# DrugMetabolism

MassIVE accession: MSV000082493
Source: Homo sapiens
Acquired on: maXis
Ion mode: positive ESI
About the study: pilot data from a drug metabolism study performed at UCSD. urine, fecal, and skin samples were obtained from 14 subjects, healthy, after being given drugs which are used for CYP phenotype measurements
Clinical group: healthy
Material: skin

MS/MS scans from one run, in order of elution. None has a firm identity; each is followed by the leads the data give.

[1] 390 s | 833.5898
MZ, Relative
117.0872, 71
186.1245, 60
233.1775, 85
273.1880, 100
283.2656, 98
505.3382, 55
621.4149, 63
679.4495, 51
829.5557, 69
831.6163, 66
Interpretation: Tentative composition C48H83NO8P+. The selected precursor is its M+1 isotope peak.

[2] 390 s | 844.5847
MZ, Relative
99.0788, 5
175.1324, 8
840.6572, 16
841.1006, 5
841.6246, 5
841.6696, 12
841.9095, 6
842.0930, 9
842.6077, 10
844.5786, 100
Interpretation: Not annotated.

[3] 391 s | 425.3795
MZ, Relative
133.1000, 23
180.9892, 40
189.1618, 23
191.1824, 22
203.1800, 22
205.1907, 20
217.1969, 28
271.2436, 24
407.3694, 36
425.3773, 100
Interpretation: Tentative composition C30H49O+.

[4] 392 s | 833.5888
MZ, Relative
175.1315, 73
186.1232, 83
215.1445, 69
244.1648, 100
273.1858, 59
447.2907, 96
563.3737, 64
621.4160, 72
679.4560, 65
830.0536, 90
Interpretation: A weak lead: PC 40:7, C48H82NO8P, [M+H]+. The selected precursor is its M+1 isotope peak.

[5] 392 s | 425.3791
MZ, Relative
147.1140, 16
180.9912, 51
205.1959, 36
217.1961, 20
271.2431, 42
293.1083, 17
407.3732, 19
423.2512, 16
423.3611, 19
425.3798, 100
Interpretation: Tentative composition C30H49O+.

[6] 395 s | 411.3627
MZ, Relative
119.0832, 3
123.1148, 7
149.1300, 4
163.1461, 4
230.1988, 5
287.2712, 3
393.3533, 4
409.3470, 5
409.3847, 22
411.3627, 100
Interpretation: Tentative composition C29H47O+. May be an in-source fragment.

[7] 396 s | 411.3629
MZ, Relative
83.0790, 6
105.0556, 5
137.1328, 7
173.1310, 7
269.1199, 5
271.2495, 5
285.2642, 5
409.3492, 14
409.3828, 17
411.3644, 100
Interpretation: Tentative composition C29H47O+. This scan alone may not settle the call.

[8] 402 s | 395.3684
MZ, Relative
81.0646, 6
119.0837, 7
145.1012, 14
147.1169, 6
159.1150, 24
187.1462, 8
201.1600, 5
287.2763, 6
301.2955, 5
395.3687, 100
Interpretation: Tentative composition C29H47+. This scan alone may not settle the call.

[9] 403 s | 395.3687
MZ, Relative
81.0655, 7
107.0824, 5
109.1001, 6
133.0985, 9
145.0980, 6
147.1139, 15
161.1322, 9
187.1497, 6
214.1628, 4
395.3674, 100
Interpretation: Tentative composition C29H47+. This scan alone may not settle the call.

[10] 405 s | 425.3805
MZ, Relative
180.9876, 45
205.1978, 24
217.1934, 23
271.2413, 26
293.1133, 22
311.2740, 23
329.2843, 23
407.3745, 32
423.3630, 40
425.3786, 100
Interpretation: The ion is C30H49O+. This scan alone may not settle the call.

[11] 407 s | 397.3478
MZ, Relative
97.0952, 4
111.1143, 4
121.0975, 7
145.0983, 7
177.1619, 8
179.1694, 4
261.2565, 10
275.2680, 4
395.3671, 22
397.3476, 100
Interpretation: Tentative composition C28H45O+. This scan alone may not settle the call.

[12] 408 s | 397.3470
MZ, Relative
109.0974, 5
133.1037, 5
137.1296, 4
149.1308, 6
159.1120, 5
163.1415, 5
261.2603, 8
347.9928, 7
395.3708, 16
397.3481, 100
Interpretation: Tentative composition C28H45O+.

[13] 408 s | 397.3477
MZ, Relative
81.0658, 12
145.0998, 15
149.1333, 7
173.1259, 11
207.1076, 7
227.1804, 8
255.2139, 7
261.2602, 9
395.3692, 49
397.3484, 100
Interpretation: Tentative composition C28H45O+. This scan alone may not settle the call.

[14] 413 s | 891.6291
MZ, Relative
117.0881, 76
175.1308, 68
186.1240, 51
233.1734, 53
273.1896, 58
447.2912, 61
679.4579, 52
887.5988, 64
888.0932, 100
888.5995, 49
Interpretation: Unassigned.

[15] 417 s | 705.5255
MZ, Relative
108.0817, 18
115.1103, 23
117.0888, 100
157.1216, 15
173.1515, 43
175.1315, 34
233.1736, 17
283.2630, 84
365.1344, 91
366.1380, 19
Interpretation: Fragments with one fitting formula: 108.0817 C7H10N+.
